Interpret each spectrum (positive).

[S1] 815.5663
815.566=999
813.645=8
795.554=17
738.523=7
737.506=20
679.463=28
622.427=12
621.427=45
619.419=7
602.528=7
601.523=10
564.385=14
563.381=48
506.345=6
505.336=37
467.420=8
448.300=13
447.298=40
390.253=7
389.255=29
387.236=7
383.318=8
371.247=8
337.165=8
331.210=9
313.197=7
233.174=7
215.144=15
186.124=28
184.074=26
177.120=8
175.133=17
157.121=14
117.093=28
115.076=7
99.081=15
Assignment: Mass differences fit HF to 795.554. Fragments with one fitting formula: 115.076 C6H11O2+. It comes off at 619 s.

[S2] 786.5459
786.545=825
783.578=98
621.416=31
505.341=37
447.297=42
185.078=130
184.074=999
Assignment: Tentative composition C46H77NO7P+. This scan alone may not settle the call. It comes off at 610 s.

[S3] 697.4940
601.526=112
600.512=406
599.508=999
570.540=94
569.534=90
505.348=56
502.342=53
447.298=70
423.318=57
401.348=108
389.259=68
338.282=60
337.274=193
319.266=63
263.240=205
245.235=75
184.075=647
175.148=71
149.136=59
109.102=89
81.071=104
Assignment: Fragments with one fitting formula: 109.102 C8H13+, 81.071 C6H9+. It comes off at 572 s.

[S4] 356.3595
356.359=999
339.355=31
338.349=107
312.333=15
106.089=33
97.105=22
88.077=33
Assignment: Mass differences fit H2O to 338.349. Fragments with one fitting formula: 88.077 C4H10NO+. It comes off at 436 s.

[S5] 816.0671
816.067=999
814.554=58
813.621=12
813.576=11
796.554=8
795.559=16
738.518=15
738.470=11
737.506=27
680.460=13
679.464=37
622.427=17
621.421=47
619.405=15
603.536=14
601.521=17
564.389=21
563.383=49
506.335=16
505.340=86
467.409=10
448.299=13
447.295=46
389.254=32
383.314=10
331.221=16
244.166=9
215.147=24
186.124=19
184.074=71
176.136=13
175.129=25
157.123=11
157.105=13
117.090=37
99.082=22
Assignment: Fragments with one fitting formula: 157.123 C9H17O2+, 99.082 C6H11O+. It comes off at 618 s.

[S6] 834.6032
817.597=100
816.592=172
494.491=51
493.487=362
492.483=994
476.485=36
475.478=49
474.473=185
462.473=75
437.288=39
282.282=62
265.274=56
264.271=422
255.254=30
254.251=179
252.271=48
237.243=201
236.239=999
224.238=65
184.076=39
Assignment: Ion formula C48H85NO8P+; adduct and structure open. This scan alone may not settle the call. It comes off at 572 s.

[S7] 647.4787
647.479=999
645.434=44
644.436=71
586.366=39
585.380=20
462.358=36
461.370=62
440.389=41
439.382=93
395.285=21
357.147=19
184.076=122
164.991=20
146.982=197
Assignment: Tentative composition C34H68N2O7P+. This scan alone may not settle the call. It comes off at 534 s.

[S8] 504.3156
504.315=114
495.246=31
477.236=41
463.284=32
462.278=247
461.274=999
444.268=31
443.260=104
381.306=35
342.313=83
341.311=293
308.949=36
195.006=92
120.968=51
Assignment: Formula candidates: C29H46NO4S+, score 0.08. It comes off at 456 s.

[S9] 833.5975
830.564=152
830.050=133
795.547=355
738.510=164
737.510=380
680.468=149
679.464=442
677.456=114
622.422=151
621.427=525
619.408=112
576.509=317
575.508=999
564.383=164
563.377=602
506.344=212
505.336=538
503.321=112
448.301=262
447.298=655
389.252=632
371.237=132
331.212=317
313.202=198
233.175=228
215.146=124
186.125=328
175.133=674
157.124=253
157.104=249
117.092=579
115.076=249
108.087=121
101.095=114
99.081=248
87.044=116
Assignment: Fragments with one fitting formula: 157.124 C9H17O2+, 99.081 C6H11O+, 87.044 C4H7O2+. It comes off at 633 s.

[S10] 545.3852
545.386=999 = C31H54NaO6+ precursor
494.013=16
458.331=18
457.333=80 = C29H45O4+ (C2H9NaO2 lost)
437.358=11
436.357=44
435.350=132 = C27H47O4+ (C4H7NaO2 lost)
430.304=11
429.302=54
408.322=31
407.319=114 = C25H43O4+ (C6H11NaO2 lost)
265.142=53
263.240=22
244.156=13
243.160=148 = C13H23O4+
121.101=12 = C9H13+
99.081=46 = C6H11O+
95.085=12 = C7H11+
81.071=11 = C6H9+
Assignment: Tentative composition C31H54NaO6+. It comes off at 633 s.

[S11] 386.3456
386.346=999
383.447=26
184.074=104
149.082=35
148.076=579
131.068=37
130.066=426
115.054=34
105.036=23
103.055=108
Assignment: Fragments with one fitting formula: 115.054 C9H7+, 103.055 C8H7+. Formula candidates: C23H48NOS+, score 0.20. It comes off at 592 s.

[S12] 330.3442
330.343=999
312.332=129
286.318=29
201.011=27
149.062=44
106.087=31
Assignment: Mass differences fit H2O to 312.332. Fragments with one fitting formula: 106.087 C4H12NO2+. It comes off at 426 s.

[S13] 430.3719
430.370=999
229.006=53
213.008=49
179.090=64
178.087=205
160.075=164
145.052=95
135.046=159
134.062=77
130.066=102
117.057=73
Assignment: Formula candidates: C25H52NO2S+, score 0.13. It comes off at 612 s.

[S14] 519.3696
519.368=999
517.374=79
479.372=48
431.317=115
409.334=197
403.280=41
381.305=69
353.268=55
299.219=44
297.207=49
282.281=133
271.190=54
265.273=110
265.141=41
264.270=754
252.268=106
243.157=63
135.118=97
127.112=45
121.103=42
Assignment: Tentative composition C29H52NaO6+. This scan alone may not settle the call. It comes off at 628 s.

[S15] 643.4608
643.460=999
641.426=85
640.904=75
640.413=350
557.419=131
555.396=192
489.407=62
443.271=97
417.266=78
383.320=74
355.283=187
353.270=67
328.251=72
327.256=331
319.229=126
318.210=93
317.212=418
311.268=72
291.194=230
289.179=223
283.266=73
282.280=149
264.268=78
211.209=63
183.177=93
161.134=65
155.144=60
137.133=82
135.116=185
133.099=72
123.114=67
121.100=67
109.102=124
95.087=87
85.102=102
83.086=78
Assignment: Fragments with one fitting formula: 137.133 C10H17+, 109.102 C8H13+, 85.102 C6H13+, 83.086 C6H11+. It comes off at 642 s.

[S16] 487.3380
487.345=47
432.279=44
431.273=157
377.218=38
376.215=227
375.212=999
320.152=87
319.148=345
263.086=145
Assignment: Ion C30H48O3P+, likely [M+H]+ of C30H47O3P; structure open. Much of the strong signal is not assigned to this ion. It comes off at 601 s.

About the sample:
Source given for the study: food metagenome
Instrument: maXis
Run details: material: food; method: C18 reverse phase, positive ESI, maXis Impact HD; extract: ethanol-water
Title: GFOP - Food - Plate1-26;28
